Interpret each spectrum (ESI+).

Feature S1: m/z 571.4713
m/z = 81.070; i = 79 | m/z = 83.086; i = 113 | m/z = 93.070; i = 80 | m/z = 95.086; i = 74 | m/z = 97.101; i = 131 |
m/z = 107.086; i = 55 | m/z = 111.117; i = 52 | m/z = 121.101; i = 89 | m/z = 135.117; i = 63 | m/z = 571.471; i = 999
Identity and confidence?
Best ion formula, uncertain: C37H63O4+. tR 7.3 min.
Annotated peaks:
  571.471 precursor
  135.117 C10H15+
  121.101 C9H13+
  111.117 C8H15+
  107.086 C8H11+
  97.101 C7H13+
  95.086 C7H11+
  93.070 C7H9+
  83.086 C6H11+
  81.070 C6H9+

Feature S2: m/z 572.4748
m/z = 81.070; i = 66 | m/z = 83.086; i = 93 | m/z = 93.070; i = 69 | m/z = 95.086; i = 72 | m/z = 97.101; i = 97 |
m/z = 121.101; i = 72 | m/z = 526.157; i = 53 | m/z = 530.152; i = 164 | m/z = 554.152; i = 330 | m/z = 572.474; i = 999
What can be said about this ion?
Composition C37H63O4+; not identified further. Class: Glycerolipids. The selected precursor is its M+1 isotope peak. (p = 0.90). tR 7.3 min.

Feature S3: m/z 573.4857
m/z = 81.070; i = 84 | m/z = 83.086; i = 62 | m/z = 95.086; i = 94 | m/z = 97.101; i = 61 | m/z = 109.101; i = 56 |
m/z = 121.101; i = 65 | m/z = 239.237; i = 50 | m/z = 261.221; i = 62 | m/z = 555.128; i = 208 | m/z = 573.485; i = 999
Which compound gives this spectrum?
Composition C37H65O4+; not identified further. (p = 0.98). tR 7.3 min.
Annotated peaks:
  573.485 precursor
  261.221 C18H29O+
  239.237 C16H31O+
  121.101 C9H13+
  109.101 C8H13+
  97.101 C7H13+
  95.086 C7H11+
  83.086 C6H11+
  81.070 C6H9+

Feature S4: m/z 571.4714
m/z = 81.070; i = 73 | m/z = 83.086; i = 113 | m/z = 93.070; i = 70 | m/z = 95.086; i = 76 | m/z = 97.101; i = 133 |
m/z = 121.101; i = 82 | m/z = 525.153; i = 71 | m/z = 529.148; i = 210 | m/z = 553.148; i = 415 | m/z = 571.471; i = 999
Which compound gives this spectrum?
Composition C37H63O4+; not identified further. (p = 0.95). tR 7.3 min.
Annotated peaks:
  571.471 precursor
  121.101 C9H13+
  97.101 C7H13+
  95.086 C7H11+
  93.070 C7H9+
  83.086 C6H11+
  81.070 C6H9+

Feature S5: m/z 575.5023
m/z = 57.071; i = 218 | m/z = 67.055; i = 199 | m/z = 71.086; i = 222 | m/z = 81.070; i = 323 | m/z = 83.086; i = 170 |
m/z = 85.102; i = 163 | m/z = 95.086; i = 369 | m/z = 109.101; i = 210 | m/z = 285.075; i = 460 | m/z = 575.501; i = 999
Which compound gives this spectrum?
Composition C37H67O4+; not identified further. (p = 1.00). tR 7.3 min.
Annotated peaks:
  575.501 precursor
  109.101 C8H13+
  95.086 C7H11+
  85.102 C6H13+
  83.086 C6H11+
  81.070 C6H9+
  71.086 C5H11+
  67.055 C5H7+
  57.071 C4H9+

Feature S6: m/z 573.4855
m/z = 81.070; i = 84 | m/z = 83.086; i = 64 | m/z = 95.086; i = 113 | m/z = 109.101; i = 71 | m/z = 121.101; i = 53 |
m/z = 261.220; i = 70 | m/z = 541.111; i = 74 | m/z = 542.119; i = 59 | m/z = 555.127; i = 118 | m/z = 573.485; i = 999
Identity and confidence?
Composition C37H65O4+; not identified further. Class: Glycerolipids. (p = 0.98). tR 7.4 min.
Annotated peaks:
  573.485 precursor
  261.220 C18H29O+
  121.101 C9H13+
  109.101 C8H13+
  95.086 C7H11+
  83.086 C6H11+
  81.070 C6H9+

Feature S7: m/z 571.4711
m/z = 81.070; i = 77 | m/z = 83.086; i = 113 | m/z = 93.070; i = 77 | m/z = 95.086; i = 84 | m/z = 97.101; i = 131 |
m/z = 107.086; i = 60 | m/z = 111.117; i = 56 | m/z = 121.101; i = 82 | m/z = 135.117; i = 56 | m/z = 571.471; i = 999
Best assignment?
Best ion formula, uncertain: C37H63O4+. tR 7.4 min.
Annotated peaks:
  571.471 precursor
  135.117 C10H15+
  121.101 C9H13+
  111.117 C8H15+
  107.086 C8H11+
  97.101 C7H13+
  95.086 C7H11+
  93.070 C7H9+
  83.086 C6H11+
  81.070 C6H9+

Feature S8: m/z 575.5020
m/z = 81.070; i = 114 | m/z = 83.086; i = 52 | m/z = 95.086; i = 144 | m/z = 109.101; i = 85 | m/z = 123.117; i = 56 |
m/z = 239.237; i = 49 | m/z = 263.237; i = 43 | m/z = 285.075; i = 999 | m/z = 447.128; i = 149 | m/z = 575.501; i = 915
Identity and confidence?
Best ion formula, uncertain: C37H67O4+. This scan alone may not settle the call. tR 7.4 min.

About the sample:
Source: Senna alexandrina
MS platform: Orbitrap Fusion
Study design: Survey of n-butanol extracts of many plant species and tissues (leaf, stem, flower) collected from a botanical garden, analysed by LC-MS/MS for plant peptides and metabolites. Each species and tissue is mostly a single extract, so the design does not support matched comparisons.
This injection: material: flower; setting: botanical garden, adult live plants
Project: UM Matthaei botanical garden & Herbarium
